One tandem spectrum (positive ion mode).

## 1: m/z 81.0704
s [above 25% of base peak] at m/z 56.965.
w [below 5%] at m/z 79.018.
Ion formula C6H9+; adduct and structure open. A better scan would help confirm this. Much of the strong signal is not assigned to this ion. Observed at 0.2 min.

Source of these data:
Acquired on: Q Exactive Plus
Material: backyard soil
State: OK
Setting: city: Oklahoma City
Extract: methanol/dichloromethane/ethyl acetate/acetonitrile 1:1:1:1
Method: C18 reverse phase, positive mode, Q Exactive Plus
Dataset: Universtiy of Oklahoma USA soils 2019
MassIVE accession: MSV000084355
